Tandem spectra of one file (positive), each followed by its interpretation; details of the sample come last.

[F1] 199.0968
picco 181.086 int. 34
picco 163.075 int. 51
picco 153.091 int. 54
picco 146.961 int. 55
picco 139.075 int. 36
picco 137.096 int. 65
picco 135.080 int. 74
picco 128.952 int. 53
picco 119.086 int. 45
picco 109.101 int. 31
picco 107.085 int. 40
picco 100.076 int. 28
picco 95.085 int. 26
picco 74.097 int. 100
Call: Losses from the precursor: 2 H2O to 163.075, CH2O2 to 153.091, C2H4O2 to 139.075, CH2O2 + H2O to 135.080. Fragments with one fitting formula: 119.086 C9H11+, 109.101 C8H13+, 107.085 C8H11+, 95.085 C7H11+. RT 2.1 min.

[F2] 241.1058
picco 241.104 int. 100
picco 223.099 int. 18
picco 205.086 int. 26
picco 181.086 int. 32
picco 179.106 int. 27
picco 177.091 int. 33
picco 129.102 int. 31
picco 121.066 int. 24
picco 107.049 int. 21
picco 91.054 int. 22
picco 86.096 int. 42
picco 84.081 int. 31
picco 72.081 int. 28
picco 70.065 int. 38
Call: Losses from the precursor: 2 H2O to 205.086, C2H4O2 to 181.086, CH2O2 + H2O to 177.091. Fragments with one fitting formula: 91.054 C7H7+, 86.096 C5H12N+, 84.081 C5H10N+, 72.081 C4H10N+, 70.065 C4H8N+. RT 2.1 min.

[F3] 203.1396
picco 203.139 int. 100 C9H19N2O3+ precursor
picco 142.123 int. 83 C8H16NO+ (CH3NO2 lost)
picco 138.057 int. 45
picco 126.055 int. 52 C6H8NO2+ (C3H11NO lost)
picco 114.129 int. 47
picco 99.081 int. 28 C6H11O+ (C3H8N2O2 lost)
picco 89.035 int. 45 C2H5N2O2+ (C7H14O lost)
picco 87.055 int. 32 C3H7N2O+ (C6H12O2 lost)
picco 86.097 int. 21 C5H12N+ (C4H7NO3 lost)
picco 85.040 int. 21 C3H5N2O+ (C6H14O2 lost)
picco 84.082 int. 23 C5H10N+ (C4H9NO3 lost)
picco 84.044 int. 33 C4H6NO+ (C5H13NO2 lost)
picco 71.086 int. 36 C5H11+ (C4H8N2O3 lost)
picco 61.040 int. 49
Call: C9H19N2O3+; most likely C9H18N2O3 as [M+H]+. No structure assigned. (p = 0.79). RT 2.0 min.

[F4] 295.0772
picco 295.077 int. 100 C10H19N2O4S2+ precursor
picco 214.000 int. 5 C8H8NO2S2+ (C2H11NO2 lost)
picco 213.007 int. 6
picco 212.004 int. 74 C5H10NO4S2+ (C5H9N lost)
picco 193.994 int. 8 C5H8NO3S2+ (C5H11NO lost)
picco 142.069 int. 25 C7H12NS+ (C3H7NO4S lost)
picco 126.022 int. 55 C2H8NO3S+ (C8H11NOS lost)
picco 110.071 int. 4
picco 108.011 int. 37 C2H6NO2S+ (C8H13NO2S lost)
picco 86.990 int. 13 C3H3OS+
picco 86.096 int. 11 C5H12N+
picco 84.081 int. 5 C5H10N+
picco 72.081 int. 4 C4H10N+
picco 58.995 int. 12 C2H3S+
Call: C10H19N2O4S2+; most likely C10H18N2O4S2 as [M+H]+. No structure assigned. (p = 0.81). RT 2.0 min.
Possible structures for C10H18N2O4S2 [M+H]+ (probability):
- CCC(C)C1=NC(C(=O)NCCS(=O)(=O)O)CS1 0.48
- not listed 0.52

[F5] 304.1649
picco 287.200 int. 39
picco 287.138 int. 25 C16H19N2O3+ (NH3 lost)
picco 269.189 int. 38
picco 205.097 int. 51 C11H13N2O2+ (C5H9NO lost)
picco 188.071 int. 68 C11H10NO2+ (C5H12N2O lost)
picco 169.100 int. 25 C13H13+ (C3H9N3O3 lost)
picco 163.075 int. 74 C10H11O2+ (C6H11N3O lost)
picco 159.092 int. 39 C10H11N2+ (C6H11NO3 lost)
picco 135.081 int. 32 C9H11O+ (C7H11N3O2 lost)
picco 120.081 int. 35 C8H10N+ (C8H12N2O3 lost)
picco 110.071 int. 26 C5H8N3+ (C11H14O3 lost)
picco 86.096 int. 53 C5H12N+
picco 72.081 int. 100 C4H10N+
picco 70.065 int. 42 C4H8N+
Call: [M+H]+ of C16H21N3O3; probably Val-trp, CC(C)C(N)C(=O)NC(Cc1c[nH]c2ccccc12)C(=O)O or a near isomer. (p = 0.85). RT 2.1 min.
Possible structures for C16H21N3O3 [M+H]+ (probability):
- Val-trp, CC(C)C(N)C(=O)NC(Cc1c[nH]c2ccccc12)C(=O)O 0.85
- not listed 0.15

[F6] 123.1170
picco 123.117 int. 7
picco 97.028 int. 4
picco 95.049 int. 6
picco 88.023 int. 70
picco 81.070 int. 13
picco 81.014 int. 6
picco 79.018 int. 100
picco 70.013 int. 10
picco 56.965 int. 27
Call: Best ion formula, uncertain: C9H15+. Much of the strong signal is not assigned to this ion. RT 2.1 min.

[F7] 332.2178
picco 315.200 int. 20
picco 269.189 int. 16
picco 233.149 int. 22 C10H21N2O4+ (C5H9NO lost)
picco 219.134 int. 20 C9H19N2O4+ (C6H11NO lost)
picco 215.139 int. 24 C10H19N2O3+ (C5H11NO2 lost)
picco 201.127 int. 34 C14H17O+ (CH13N3O4 lost)
picco 187.144 int. 30 C9H19N2O2+ (C6H11NO3 lost)
picco 173.131 int. 48
picco 128.107 int. 19 C7H14NO+
picco 116.071 int. 20 C5H10NO2+
picco 86.096 int. 100 C5H12N+
picco 74.060 int. 39 C3H8NO+
picco 72.081 int. 58 C4H10N+
picco 70.065 int. 36 C4H8N+
Call: C15H30N3O5+; most likely C15H29N3O5 as [M+H]+. No structure assigned. (p = 0.94). RT 2.0 min.
Possible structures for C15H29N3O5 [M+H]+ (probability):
- Leu-Thr-Val, CC(C)CC(N)C(=O)NC(C(=O)NC(C(=O)O)C(C)C)C(C)O 0.07
- Val-Thr-Leu, CC(C)CC(NC(=O)C(NC(=O)C(N)C(C)C)C(C)O)C(=O)O 0.07
- not listed 0.86

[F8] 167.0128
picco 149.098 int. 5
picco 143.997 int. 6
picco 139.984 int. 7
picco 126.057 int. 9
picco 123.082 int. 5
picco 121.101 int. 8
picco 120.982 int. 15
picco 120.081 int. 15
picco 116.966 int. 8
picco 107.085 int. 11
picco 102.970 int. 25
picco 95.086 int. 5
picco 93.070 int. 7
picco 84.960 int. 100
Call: Reads as inorganic or metal-containing ion. This scan alone may not settle the call. (p = 0.78). RT 2.0 min.

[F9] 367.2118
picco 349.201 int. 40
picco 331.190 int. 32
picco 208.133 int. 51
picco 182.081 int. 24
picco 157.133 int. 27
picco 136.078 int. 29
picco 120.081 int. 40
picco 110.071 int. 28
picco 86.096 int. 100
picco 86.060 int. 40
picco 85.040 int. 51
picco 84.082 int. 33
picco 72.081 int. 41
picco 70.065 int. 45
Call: Losses from the precursor: H2O to 349.201, 2 H2O to 331.190. Fragments with one fitting formula: 120.081 C8H10N+, 86.096 C5H12N+, 86.060 C4H8NO+, 85.040 C3H5N2O+, 84.082 C5H10N+, 72.081 C4H10N+, 70.065 C4H8N+. Tentative formulas, best first: C21H27N4O2+, score 0.29. RT 2.0 min.

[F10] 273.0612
picco 273.061 int. 100 C12H9N4O4+ precursor
picco 247.054 int. 4
picco 246.050 int. 24 C11H8N3O4+ (HCN lost)
picco 230.056 int. 5 C11H8N3O3+ (HNCO lost)
picco 228.040 int. 4 C11H6N3O3+ (CH3NO lost)
picco 203.065 int. 2
picco 202.061 int. 19 C10H8N3O2+ (C2HNO2 lost)
picco 105.070 int. 1
picco 88.039 int. 1
picco 86.096 int. 5
picco 84.081 int. 2
picco 72.081 int. 2
picco 70.065 int. 2
picco 58.066 int. 1
Call: C12H9N4O4+; most likely C12H8N4O4 as [M+H]+. No structure assigned. Class: Pteridines and derivatives. (p = 0.85). RT 2.0 min.
Possible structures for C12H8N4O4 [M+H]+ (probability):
- 5-methyl-[1,3]benzodioxolo[5,6-g]pteridine-7,9-dione, Cn1c2nc(=O)[nH]c(=O)c-2nc2cc3c(cc21)OCO3 0.10
- 7-methyl-2,4-dioxo-1H-benzo[g]pteridine-8-carboxylic acid, Cc1cc2nc3c(=O)[nH]c(=O)[nH]c3nc2cc1C(=O)O 0.08
- 8-methyl-2,4-dioxo-1H-benzo[g]pteridine-7-carboxylic acid, Cc1cc2nc3[nH]c(=O)[nH]c(=O)c3nc2cc1C(=O)O 0.07
- not listed 0.75

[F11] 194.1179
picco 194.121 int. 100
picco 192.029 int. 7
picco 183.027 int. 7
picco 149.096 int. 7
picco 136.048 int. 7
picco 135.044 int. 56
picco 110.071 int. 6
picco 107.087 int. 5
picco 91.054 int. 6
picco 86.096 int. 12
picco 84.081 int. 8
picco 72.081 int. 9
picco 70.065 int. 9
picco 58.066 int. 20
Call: Losses from the precursor: CH3NO to 149.096, C3H9N to 135.044. Tentative formulas, best first: C11H16NO2+, score 0.52. Assuming C11H16NO2+: peaks explained: 149.096 C10H13O+, 135.044 C8H7O2+, 91.054 C7H7+, 86.096 C5H12N+, 84.081 C5H10N+, 72.081 C4H10N+, 70.065 C4H8N+, 58.066 C3H8N+. RT 2.0 min.

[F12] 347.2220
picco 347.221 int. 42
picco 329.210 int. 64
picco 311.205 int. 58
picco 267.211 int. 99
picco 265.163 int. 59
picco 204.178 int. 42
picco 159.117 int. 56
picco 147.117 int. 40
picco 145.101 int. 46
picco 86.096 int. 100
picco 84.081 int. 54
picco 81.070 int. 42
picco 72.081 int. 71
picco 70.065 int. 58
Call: Fragments with one fitting formula: 159.117 C12H15+, 147.117 C11H15+, 145.101 C11H13+, 86.096 C5H12N+, 84.081 C5H10N+, 81.070 C6H9+, 72.081 C4H10N+, 70.065 C4H8N+. RT 2.0 min.

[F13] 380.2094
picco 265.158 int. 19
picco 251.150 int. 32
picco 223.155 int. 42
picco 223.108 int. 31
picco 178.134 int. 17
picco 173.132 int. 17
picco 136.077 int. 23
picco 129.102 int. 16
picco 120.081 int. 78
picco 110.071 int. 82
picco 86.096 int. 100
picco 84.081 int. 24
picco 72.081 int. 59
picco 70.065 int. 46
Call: Fragments with one fitting formula: 120.081 C8H10N+, 86.096 C5H12N+, 84.081 C5H10N+, 72.081 C4H10N+, 70.065 C4H8N+. RT 2.1 min.

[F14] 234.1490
picco 234.148 int. 100 C14H20NO2+ precursor
picco 217.141 int. 4
picco 216.138 int. 21 C14H18NO+ (H2O lost)
picco 193.142 int. 3
picco 192.138 int. 22 C12H18NO+ (C2H2O lost)
picco 192.105 int. 4
picco 188.110 int. 4
picco 177.113 int. 3
picco 176.110 int. 18
picco 164.107 int. 3 C10H14NO+ (C4H6O lost)
picco 150.093 int. 3
picco 148.076 int. 18 C9H10NO+ (C5H10O lost)
picco 120.082 int. 3
picco 59.049 int. 6 C3H7O+ (C11H13NO lost)
Call: Ion formula C14H20NO2+; adduct and structure open. This scan alone may not settle the call. (p = 0.97). RT 2.2 min.

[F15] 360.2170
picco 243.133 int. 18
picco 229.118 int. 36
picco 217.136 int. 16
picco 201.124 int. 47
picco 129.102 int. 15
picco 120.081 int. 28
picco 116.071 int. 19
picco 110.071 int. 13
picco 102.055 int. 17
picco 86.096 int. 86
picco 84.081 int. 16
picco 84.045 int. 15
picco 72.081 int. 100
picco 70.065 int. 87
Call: Fragments with one fitting formula: 120.081 C8H10N+, 116.071 C5H10NO2+, 102.055 C4H8NO2+, 86.096 C5H12N+, 84.081 C5H10N+, 84.045 C4H6NO+, 72.081 C4H10N+, 70.065 C4H8N+. RT 2.1 min.

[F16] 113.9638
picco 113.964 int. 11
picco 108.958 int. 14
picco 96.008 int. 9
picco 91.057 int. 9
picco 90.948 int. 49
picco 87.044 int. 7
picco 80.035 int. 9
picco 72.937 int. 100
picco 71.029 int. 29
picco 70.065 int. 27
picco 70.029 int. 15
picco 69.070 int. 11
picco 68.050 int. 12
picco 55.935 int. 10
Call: Likely iron adduct ion: FeC2H4NO+. (p = 0.97). RT 2.0 min.

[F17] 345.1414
picco 345.141 int. 100 C16H22N2NaO5+ precursor
picco 215.139 int. 11 C10H19N2O3+ (C6H3NaO2 lost)
picco 204.063 int. 26 C9H11NNaO3+ (C7H11NO2 lost)
picco 187.144 int. 43 C9H19N2O2+ (C7H3NaO3 lost)
picco 180.105 int. 10
picco 129.102 int. 9 C6H13N2O+
picco 120.081 int. 15 C8H10N+
picco 116.071 int. 10 C5H10NO2+
picco 86.096 int. 68 C5H12N+
picco 84.081 int. 13 C5H10N+
picco 84.045 int. 8 C4H6NO+
picco 74.060 int. 9 C3H8NO+
picco 72.081 int. 28 C4H10N+
picco 70.065 int. 23 C4H8N+
Call: Best ion formula, uncertain: C16H22N2NaO5+. This ion alone may not settle the call. (p = 0.63). RT 2.1 min.

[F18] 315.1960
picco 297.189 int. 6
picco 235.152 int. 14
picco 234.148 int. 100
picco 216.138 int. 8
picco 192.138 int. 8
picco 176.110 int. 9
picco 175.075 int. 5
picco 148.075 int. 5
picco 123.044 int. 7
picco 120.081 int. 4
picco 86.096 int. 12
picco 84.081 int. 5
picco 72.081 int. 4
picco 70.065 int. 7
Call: Fragments with one fitting formula: 86.096 C5H12N+, 70.065 C4H8N+. RT 2.1 min.

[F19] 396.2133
picco 352.187 int. 15 C17H26N3O5+ (C2H4O lost)
picco 283.128 int. 15 C13H19N2O5+ (C6H11NO lost)
picco 215.139 int. 42 C10H19N2O3+ (C9H11NO3 lost)
picco 187.144 int. 75 C9H19N2O2+
picco 182.081 int. 23 C9H12NO3+
picco 165.055 int. 10 C9H9O3+
picco 142.123 int. 21 C8H16NO+
picco 136.076 int. 30 C8H10NO+
picco 110.071 int. 14 C5H8N3+
picco 86.096 int. 100 C5H12N+
picco 84.081 int. 10 C5H10N+
picco 74.060 int. 24 C3H8NO+
picco 72.081 int. 18 C4H10N+
picco 70.065 int. 27 C4H8N+
Call: C19H30N3O6+; most likely C19H29N3O6 as [M+H]+. No structure assigned. (p = 0.99). RT 2.0 min.
Possible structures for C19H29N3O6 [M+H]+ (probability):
- Leu-Thr-Tyr, CC(C)CC(N)C(=O)NC(C(=O)NC(Cc1ccc(O)cc1)C(=O)O)C(C)O 0.05
- Thr-Ile-Tyr, CCC(C)C(NC(=O)C(N)C(C)O)C(=O)NC(Cc1ccc(O)cc1)C(=O)O 0.03
- Ile-Thr-Tyr, CCC(C)C(N)C(=O)NC(C(=O)NC(Cc1ccc(O)cc1)C(=O)O)C(C)O 0.03
- not listed 0.89

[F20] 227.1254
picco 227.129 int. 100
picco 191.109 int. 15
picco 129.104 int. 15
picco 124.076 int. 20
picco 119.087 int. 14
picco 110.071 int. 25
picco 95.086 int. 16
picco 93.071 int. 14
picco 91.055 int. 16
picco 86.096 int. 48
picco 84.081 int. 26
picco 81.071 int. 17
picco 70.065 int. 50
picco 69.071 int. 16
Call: Fragments with one fitting formula: 86.096 C5H12N+, 84.081 C5H10N+, 70.065 C4H8N+, 69.071 C5H9+. RT 2.1 min.

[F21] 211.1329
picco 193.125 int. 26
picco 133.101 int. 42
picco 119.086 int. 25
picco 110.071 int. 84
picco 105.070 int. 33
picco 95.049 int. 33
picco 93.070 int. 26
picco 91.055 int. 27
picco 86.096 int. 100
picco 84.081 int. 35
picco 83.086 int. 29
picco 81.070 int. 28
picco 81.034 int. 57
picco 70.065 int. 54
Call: Fragments with one fitting formula: 133.101 C10H13+, 119.086 C9H11+, 105.070 C8H9+, 93.070 C7H9+, 91.055 C7H7+, 86.096 C5H12N+, 83.086 C6H11+, 81.070 C6H9+, 81.034 C5H5O+. RT 2.1 min.

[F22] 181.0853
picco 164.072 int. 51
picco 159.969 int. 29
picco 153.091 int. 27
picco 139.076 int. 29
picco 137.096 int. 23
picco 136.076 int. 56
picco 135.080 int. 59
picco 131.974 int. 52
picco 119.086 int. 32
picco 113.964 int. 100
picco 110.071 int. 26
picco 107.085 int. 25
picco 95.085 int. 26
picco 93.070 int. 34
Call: Losses from the precursor: CO to 153.091, C2H2O to 139.076, CH2O2 to 135.080, C3H2O3 to 95.085. Fragments with one fitting formula: 119.086 C9H11+, 107.085 C8H11+, 95.085 C7H11+, 93.070 C7H9+. RT 2.1 min.

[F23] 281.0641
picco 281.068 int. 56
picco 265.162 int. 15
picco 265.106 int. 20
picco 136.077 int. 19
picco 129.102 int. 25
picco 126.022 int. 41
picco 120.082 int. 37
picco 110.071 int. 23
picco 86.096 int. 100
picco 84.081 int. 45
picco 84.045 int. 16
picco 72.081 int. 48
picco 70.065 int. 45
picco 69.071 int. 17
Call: Fragments with one fitting formula: 84.045 C4H6NO+, 72.081 C4H10N+, 70.065 C4H8N+, 69.071 C5H9+. RT 2.0 min.

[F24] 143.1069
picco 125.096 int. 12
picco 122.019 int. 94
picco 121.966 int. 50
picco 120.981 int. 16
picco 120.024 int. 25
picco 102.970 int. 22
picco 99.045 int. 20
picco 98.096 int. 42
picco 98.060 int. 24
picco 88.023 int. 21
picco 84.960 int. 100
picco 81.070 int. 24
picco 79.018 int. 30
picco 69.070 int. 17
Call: C8H15O2+; most likely C8H14O2 as [M+H]+. No structure assigned. Much of the strong signal is not assigned to this ion. RT 2.1 min.

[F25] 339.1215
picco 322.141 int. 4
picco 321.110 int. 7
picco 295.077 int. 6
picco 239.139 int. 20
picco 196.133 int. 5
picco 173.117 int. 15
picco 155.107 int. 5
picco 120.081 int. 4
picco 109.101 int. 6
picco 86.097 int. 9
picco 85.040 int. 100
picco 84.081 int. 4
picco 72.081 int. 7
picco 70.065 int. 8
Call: Fragments with one fitting formula: 109.101 C8H13+, 86.097 C5H12N+, 85.040 C3H5N2O+, 72.081 C4H10N+, 70.065 C4H8N+. Tentative formulas, best first: C12H23N2O7S+, score 0.28; C15H20ClN4O3+, score 0.09. RT 2.0 min.

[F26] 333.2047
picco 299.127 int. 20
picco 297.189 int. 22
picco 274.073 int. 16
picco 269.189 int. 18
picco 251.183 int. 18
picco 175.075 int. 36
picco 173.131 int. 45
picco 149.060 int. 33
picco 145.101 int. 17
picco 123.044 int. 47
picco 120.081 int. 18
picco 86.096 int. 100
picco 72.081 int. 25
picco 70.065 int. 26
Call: Losses from the precursor: CH2O2 + H2O to 269.189. Fragments with one fitting formula: 145.101 C11H13+, 120.081 C8H10N+, 86.096 C5H12N+, 72.081 C4H10N+, 70.065 C4H8N+. RT 2.1 min.

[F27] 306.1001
picco 288.089 int. 30 C12H18NO5S+ (H2O lost)
picco 287.200 int. 11
picco 181.100 int. 12
picco 169.100 int. 15
picco 164.107 int. 13 C10H14NO+ (C2H6O5S lost)
picco 164.080 int. 13
picco 163.075 int. 100 C10H11O2+ (C2H9NO4S lost)
picco 137.096 int. 12 C9H13O+ (C3H7NO5S lost)
picco 135.080 int. 39 C9H11O+ (C3H9NO5S lost)
picco 126.022 int. 12 C2H8NO3S+ (C10H12O3 lost)
picco 86.096 int. 39 C5H12N+
picco 84.081 int. 12 C5H10N+
picco 72.081 int. 21 C4H10N+
picco 70.065 int. 27 C4H8N+
Call: C12H20NO6S+; most likely C12H19NO6S as [M+H]+. No structure assigned. (p = 0.76). RT 2.0 min.

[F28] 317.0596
picco 317.059 int. 42 C10H18N2NaO4S2+ precursor
picco 159.115 int. 23
picco 148.004 int. 21
picco 126.024 int. 28 C5H6N2S+•
picco 125.096 int. 100 C8H13O+ (C2H5N2NaO3S2 lost)
picco 120.081 int. 31 C8H10N+ (C2H8NNaO4S2 lost)
picco 110.071 int. 23
picco 107.085 int. 29 C8H11+
picco 86.096 int. 89 C5H12N+
picco 85.040 int. 54 C3H5N2O+
picco 84.081 int. 34 C5H10N+
picco 81.070 int. 30 C6H9+
picco 72.081 int. 48 C4H10N+
picco 70.065 int. 36 C4H8N+
Call: Best ion formula, uncertain: C10H18N2NaO4S2+. This ion alone may not settle the call. (p = 0.63). RT 2.1 min.

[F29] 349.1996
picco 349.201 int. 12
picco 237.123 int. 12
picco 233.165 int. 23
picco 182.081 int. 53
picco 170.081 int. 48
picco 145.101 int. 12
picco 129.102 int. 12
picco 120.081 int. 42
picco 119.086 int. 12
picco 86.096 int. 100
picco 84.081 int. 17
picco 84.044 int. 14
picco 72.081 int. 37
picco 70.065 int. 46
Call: Fragments with one fitting formula: 145.101 C11H13+, 120.081 C8H10N+, 119.086 C9H11+, 86.096 C5H12N+, 84.081 C5H10N+, 84.044 C4H6NO+, 72.081 C4H10N+, 70.065 C4H8N+. RT 2.0 min.

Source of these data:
Sample origin: Mus musculus
Mass spectrometer: Q-Exactive
Preparation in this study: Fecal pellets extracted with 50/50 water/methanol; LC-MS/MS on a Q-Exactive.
Cage: 7
Setting: On counter
Genotype: LDLR knockout
Medium: high-fat diet
Time: collection 6
Material: feces
Extract: 50/50 water/methanol
Dose: 6 weeks
Latitude and longitude as deposited: 32.84 N, 117.26 W
Treatment: room air control
Title: Mouse Fecal Metabolites
